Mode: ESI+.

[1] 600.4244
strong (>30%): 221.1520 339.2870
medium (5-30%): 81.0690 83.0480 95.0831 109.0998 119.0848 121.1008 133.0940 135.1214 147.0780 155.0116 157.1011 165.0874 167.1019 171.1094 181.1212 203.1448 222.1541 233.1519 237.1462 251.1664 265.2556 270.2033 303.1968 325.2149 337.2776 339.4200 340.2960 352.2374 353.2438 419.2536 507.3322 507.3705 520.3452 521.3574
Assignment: By mass alone: 157.1011 C12H13+. Formula: undetermined. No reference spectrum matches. RT = 1206 s

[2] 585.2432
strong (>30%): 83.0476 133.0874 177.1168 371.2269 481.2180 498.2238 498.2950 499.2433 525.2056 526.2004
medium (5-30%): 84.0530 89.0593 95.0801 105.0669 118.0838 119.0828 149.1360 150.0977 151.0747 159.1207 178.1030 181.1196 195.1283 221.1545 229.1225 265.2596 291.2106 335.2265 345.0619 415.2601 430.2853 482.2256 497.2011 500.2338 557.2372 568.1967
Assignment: By mass alone: 89.0593 C4H9O2+. Commonly read as 89.0593 (polyethylene glycol unit), though other structures fit. Formula: undetermined. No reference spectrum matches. RT = 1213 s

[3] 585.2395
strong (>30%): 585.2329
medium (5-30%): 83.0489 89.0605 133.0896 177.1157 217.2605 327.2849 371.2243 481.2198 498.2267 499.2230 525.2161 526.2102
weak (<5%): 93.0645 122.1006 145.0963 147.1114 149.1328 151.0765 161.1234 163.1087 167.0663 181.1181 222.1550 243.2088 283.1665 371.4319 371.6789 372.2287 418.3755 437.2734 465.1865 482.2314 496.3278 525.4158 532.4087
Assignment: Precursor loses C2H4O2 to 525.2161. By mass alone: 149.1328 C11H17+, 147.1114 C6H15N2O2+, 89.0605 C4H9O2+. Commonly read as 89.0605 (polyethylene glycol unit), though other structures fit. Formula: undetermined. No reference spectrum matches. RT = 1214 s

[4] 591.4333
strong (>30%): 313.2732 [C19H37O3+] 337.2754 [C21H37O3+] 411.3621 [C29H47O+] 412.3630
medium (5-30%): 83.0496 [C5H7O+] 263.2343 [C18H31O+] 314.2767 335.2630 338.2776 429.3753 [C29H49O2+] 575.5013 576.4991
weak (<5%): 239.2350 [C16H31O+] 245.2261 [C18H29+] 413.3750 [C29H49O+]
Assignment: C35H59O7+; most likely C35H58O7 as [M+H]+. No structure assigned. A better scan would help confirm this. Estimated probability 0.82. RT = 1216 s.
Chance of each structure for C35H58O7 [M+H]+: CCC(CCC(C)C1CCC2C3C(=O)C=C4CC(OC5OC(CO)C(O)C(O)C5O)CCC4(C)C3CCC12C)C(C)C: 0.38; other: 0.62

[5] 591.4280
strong (>30%): 313.2731 [C19H37O3+] 337.2726 [C21H37O3+] 411.3616 [C29H47O+] 412.3644
medium (5-30%): 263.2353 [C18H31O+] 314.2750 413.3665 429.3726 [C29H49O2+] 575.5018
weak (<5%): 239.2370 [C16H31O+] 261.2239 338.2747 411.7191 576.5064
Assignment: Tentative composition C35H59O7+. Estimated probability 0.69. RT = 1217 s.
Chance of each structure for C35H58O7 [M+H]+: CCC(CCC(C)C1CCC2C3C(=O)C=C4CC(OC5OC(CO)C(O)C(O)C5O)CCC4(C)C3CCC12C)C(C)C: 0.10; other: 0.90

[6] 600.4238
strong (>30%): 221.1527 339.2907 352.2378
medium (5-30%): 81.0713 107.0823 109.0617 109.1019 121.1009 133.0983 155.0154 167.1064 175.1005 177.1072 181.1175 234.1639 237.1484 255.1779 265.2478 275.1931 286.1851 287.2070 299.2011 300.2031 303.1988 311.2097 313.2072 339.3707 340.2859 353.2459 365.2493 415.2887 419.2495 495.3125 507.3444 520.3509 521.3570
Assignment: By mass alone: 121.1009 C9H13+, 109.1019 C8H13+. Formula: undetermined. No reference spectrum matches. RT = 1223 s

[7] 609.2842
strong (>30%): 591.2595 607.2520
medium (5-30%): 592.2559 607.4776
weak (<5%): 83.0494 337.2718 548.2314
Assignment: Precursor loses NH3 to 592.2559. Ranked ion formulas (unconfirmed): C40H37N2O4+ (59% of fragment height). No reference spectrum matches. RT = 1227 s

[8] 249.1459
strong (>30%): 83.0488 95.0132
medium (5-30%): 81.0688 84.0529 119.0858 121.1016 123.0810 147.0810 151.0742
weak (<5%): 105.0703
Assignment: By mass alone: 121.1016 C9H13+. Ranked ion formulas (unconfirmed): C10H21N2O5+ (79% of fragment height). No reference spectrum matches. RT = 1228 s

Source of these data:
Organisms in the study include: Myoporeae, Eremophila, Bontia daphnoides, Myoporum
Mass spectrometer: micrOTOF-Q II
Material: leaf extract
Project: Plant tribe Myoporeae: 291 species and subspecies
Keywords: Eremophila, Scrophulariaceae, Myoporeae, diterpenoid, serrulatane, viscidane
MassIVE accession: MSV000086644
